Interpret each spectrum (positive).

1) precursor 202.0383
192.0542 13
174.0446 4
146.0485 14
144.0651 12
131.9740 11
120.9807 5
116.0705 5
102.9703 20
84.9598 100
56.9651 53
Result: Reads as calcium adduct ion (CaC6H12NO4+). (p = 0.76). tR 67 s. Energy setting: 40.

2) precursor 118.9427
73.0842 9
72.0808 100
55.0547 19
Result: Reads as iron adduct ion (FeCH3O3+). A better scan would help confirm this. (p = 0.95) The spectrum may be mixed. tR 68 s. Energy setting: 40.

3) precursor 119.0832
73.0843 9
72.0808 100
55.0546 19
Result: No annotation. The spectrum may be mixed. tR 68 s. Energy setting: 40.

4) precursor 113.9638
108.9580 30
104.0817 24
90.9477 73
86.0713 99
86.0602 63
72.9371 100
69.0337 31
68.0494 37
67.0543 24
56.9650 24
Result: Reads as iron adduct ion (FeC2H4NO+). (p = 0.97) The spectrum may be mixed. tR 69 s. Energy setting: 40.

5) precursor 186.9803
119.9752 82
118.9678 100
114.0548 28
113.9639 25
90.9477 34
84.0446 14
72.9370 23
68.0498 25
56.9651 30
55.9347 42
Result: Likely inorganic or metal-containing ion. (p = 0.80) The spectrum may be mixed. tR 69 s. Energy setting: 40.

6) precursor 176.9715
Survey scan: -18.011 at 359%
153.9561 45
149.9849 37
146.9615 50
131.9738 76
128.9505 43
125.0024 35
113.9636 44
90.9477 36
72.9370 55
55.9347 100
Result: Likely inorganic or metal-containing ion. (p = 0.80). tR 69 s. Energy setting: 40.

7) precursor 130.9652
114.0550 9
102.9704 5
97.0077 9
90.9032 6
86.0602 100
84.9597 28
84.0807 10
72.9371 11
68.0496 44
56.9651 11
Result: Losses from the precursor: CH2O2 to 84.9597, C2H2O3 to 56.9651. tR 70 s. Energy setting: 40.

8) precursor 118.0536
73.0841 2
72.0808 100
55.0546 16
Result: No confident match or formula. The spectrum may be mixed. tR 70 s. Energy setting: 40.

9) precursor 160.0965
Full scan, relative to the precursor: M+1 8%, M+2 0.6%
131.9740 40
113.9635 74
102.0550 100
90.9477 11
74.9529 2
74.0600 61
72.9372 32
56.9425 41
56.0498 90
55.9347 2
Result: [M+H]+ of C7H13NO3; best candidate, uncertain: 2-(4-oxopentan-2-ylamino)acetic acid, CC(=O)CC(C)NCC(=O)O. (p = 0.61). tR 70 s. Energy setting: 40.
Chance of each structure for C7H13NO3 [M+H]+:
- 2-(4-oxopentan-2-ylamino)acetic acid, CC(=O)CC(C)NCC(=O)O 61%
- 2-(3-oxobutylamino)propanoic acid, CC(=O)CCNC(C)C(=O)O 6%
- not listed 33%
Peak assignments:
- 56.0498 C3H6N+
- 74.0600 C3H8NO+ loss of C4H6O2
- 102.0550 C4H8NO2+ loss of C3H6O

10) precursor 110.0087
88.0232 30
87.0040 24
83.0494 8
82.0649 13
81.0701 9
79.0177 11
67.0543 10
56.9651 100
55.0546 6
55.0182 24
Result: Unknown. The spectrum may be mixed. tR 71 s. Energy setting: 40.

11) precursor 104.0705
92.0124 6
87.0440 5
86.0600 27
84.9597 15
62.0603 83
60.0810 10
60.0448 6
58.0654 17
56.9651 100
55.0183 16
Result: Likely formula C4H9NO2 ([M+H]+, ion C4H10NO2+). (p = 0.73) The spectrum may be mixed. tR 71 s. Energy setting: 40.
Peak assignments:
- 55.0183 C3H3O+ loss of CH7NO
- 58.0654 C3H8N+ loss of CH2O2
- 60.0448 C2H6NO+ loss of C2H4O
- 60.0810 C3H10N+ loss of CO2
- 62.0603 C2H8NO+ loss of C2H2O
- 86.0600 C4H8NO+ loss of H2O
- 87.0440 C4H7O2+ loss of NH3

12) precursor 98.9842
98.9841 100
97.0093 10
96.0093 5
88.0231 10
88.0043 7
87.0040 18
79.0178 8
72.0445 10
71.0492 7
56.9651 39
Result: Best ion formula, uncertain: C2H4KO2+. This spectrum alone may not be enough to confirm it. The spectrum may be mixed. tR 72 s. Energy setting: 40.

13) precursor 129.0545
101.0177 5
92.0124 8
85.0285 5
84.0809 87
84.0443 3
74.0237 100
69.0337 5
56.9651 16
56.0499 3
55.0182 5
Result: No confident match or formula. The spectrum may be mixed. tR 72 s. Energy setting: 40.

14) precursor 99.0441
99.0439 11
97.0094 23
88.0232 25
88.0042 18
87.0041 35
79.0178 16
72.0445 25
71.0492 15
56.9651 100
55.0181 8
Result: Best ion formula, uncertain: C5H7O2+. Possibly formed in the source. The spectrum may be mixed. tR 72 s. Energy setting: 40.

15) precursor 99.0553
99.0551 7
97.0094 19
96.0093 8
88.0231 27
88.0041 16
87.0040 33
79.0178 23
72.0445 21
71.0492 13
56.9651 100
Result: Best ion formula, uncertain: C4H7N2O+. This spectrum alone may not be enough to confirm it. The spectrum may be mixed. tR 72 s. Energy setting: 40.

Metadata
Sample origin: Canis lupus familiaris
Instrument: Thermo Q Exactive Orbitrap
Material: serum
Sample: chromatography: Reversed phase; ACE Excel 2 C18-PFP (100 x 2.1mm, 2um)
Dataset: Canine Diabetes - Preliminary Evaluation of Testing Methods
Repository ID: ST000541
